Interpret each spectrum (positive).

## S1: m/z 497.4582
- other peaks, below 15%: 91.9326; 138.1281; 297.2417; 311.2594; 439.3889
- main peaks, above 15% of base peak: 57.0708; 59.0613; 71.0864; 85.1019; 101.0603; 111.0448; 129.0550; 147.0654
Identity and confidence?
The ion is C31H61O4+. Likely class: Fatty Acyls. It comes off at 7.7 min.
Assigned peaks: 57.0708: C4H9+ | 71.0864: C5H11+ | 85.1019: C6H13+ | 101.0603: C5H9O2+ | 111.0448: C6H7O2+ | 129.0550: C6H9O3+ | 147.0654: C6H11O4+ | 311.2594: C19H35O3+ loss of C12H26O

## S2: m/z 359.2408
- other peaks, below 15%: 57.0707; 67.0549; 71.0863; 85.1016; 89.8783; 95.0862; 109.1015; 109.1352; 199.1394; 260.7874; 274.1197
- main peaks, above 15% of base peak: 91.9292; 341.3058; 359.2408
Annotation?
The ion is C17H36NaO6+. This ion alone may not settle the call. It comes off at 7.6 min.

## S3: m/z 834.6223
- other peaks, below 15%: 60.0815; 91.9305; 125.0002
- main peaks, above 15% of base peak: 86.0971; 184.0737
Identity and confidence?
Tentatively the lipid PC 37:1;O2 (C45H88NO10P, [M+H]+). It comes off at 7.9 min.
Assigned peaks: 60.0815: C3H10N+ | 86.0971: C5H12N+ | 125.0002: C2H6O4P+ | 184.0737: C5H15NO4P+

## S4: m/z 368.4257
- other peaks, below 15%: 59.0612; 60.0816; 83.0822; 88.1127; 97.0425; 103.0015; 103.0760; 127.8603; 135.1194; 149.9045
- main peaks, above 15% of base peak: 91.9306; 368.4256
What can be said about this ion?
The ion is C25H54N+. A better scan would help confirm this. It comes off at 7.8 min.

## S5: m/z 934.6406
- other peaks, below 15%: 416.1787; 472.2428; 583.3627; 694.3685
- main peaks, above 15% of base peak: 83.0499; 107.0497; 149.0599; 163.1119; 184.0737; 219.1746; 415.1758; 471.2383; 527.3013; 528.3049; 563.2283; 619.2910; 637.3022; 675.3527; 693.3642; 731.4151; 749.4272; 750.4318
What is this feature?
[M+NH4]+ of C56H84O10, probably CC(C)(C)c1cc(CCC(=O)OCC(CO)(COC(=O)CCc2cc(C(C)(C)C)c(O)c(C(C)(C)C)c2)COC(=O)CCc2cc(C(C)(C)C)c(O)c(C(C)(C)C)c2)cc(C(C)(C)C)c1O. It comes off at 7.7 min.
Structure candidates for C56H84O10 [M+NH4]+, most likely first: CC(C)(C)c1cc(CCC(=O)OCC(CO)(COC(=O)CCc2cc(C(C)(C)C)c(O)c(C(C)(C)C)c2)COC(=O)CCc2cc(C(C)(C)C)c(O)c(C(C)(C)C)c2)cc(C(C)(C)C)c1O 0.74 | none of these 0.26
Assigned peaks: 83.0499: C5H7O+ | 107.0497: C7H7O+ hydroxybenzyl | 149.0599: C9H9O2+ | 163.1119: C11H15O+ | 184.0737: C9H12O4+• | 219.1746: C15H23O+ | 415.1758: C23H27O7+ | 471.2383: C27H35O7+ | 527.3013: C31H43O7+ | 583.3627: C35H51O7+ | 637.3022: C36H45O10+ | 693.3642: C40H53O10+ | 749.4272: C44H61O10+ loss of C12H27N

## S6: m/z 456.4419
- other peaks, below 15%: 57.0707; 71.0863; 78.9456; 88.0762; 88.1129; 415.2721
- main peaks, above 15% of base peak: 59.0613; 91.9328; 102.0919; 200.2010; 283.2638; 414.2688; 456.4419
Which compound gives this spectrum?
Tentative composition C28H58NO3+. It comes off at 7.7 min.
Assigned peaks: 57.0707: C4H9+ | 71.0863: C5H11+ | 200.2010: C12H26NO+ | 283.2638: C18H35O2+ loss of C10H23NO | 456.4419: C28H58NO3+ (precursor)

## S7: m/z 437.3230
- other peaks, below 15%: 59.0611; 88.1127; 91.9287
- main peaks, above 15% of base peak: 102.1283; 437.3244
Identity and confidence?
Low-mass fragments fit 102.1283 C6H16N+, 88.1127 C5H14N+. It comes off at 7.6 min.

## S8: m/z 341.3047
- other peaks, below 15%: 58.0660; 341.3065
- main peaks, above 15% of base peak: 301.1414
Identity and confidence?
Tentative composition C21H41O3+. This spectrum alone may not be enough to confirm it. Some main peaks are unassigned, so the spectrum may be mixed. It comes off at 7.6 min.

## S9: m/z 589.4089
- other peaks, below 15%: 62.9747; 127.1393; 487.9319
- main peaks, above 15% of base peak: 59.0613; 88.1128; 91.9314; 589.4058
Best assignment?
Tentative composition C33H58NaO7+. This ion alone may not settle the call. Some main peaks are unassigned, so the spectrum may be mixed. It comes off at 7.9 min.

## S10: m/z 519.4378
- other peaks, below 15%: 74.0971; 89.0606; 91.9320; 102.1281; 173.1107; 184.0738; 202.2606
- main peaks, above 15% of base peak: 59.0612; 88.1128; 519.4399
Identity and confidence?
The ion is C31H60NaO4+. This ion alone may not settle the call. Some main peaks are unassigned, so the spectrum may be mixed. It comes off at 7.6 min.

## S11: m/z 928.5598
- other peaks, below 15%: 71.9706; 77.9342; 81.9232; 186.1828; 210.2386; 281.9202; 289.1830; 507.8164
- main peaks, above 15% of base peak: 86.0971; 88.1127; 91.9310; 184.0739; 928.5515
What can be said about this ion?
Low-mass fragments fit 88.1127 C5H14N+, 86.0971 C5H12N+. It comes off at 7.6 min.

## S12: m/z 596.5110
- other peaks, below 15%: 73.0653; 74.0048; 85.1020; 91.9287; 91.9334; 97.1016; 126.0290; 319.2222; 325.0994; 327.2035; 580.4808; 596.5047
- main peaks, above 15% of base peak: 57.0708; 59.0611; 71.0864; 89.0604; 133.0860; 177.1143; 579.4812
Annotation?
[M+NH4]+ of C32H66O8; a weak lead is CCCCCCCCCCCCCCCCCCOCCOCCOCCOCCOCCOCCOCCO or something close to it. Likely class: Organooxygen compounds. It comes off at 7.7 min.
Structure candidates for C32H66O8 [M+NH4]+, most likely first: CCCCCCCCCCCCCCCCCCOCCOCCOCCOCCOCCOCCOCCO 0.59 | none of these 0.41
Assigned peaks: 57.0708: C4H9+ | 71.0864: C5H11+ | 73.0653: C4H9O+ | 85.1020: C6H13+ | 97.1016: C7H13+ | 327.2035: C14H31O8+ | 580.4808: C31H66NO8+ loss of CH4

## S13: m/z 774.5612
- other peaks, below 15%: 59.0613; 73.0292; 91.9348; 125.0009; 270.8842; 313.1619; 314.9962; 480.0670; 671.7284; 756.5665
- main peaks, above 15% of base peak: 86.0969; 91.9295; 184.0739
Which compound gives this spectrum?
Probably PC 34:2;O, C42H80NO9P, as [M+H]+. It comes off at 7.7 min.
Assigned peaks: 73.0292: C3H5O2+ | 86.0969: C5H12N+ | 125.0009: C2H6O4P+ | 184.0739: C5H15NO4P+ | 313.1619: C23H21O+

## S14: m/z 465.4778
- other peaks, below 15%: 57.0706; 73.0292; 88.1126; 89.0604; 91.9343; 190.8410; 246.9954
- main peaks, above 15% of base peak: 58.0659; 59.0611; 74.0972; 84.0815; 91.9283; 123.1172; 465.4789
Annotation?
Tentative composition C30H61N2O+. It comes off at 7.7 min.
Assigned peaks: 57.0706: C4H9+ | 58.0659: C3H8N+ | 59.0611: C2H7N2+ | 74.0972: C4H12N+ | 84.0815: C5H10N+ | 88.1126: C5H14N+ | 123.1172: C9H15+ | 465.4789: C30H61N2O+ (precursor)

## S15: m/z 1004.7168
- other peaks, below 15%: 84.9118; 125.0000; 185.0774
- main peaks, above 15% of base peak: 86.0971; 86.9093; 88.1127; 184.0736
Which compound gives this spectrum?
Low-mass fragments fit 88.1127 C5H14N+, 86.0971 C5H12N+. It comes off at 7.6 min.

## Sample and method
Organism: Homo sapiens
Acquired on: Q-Exactive
Preparation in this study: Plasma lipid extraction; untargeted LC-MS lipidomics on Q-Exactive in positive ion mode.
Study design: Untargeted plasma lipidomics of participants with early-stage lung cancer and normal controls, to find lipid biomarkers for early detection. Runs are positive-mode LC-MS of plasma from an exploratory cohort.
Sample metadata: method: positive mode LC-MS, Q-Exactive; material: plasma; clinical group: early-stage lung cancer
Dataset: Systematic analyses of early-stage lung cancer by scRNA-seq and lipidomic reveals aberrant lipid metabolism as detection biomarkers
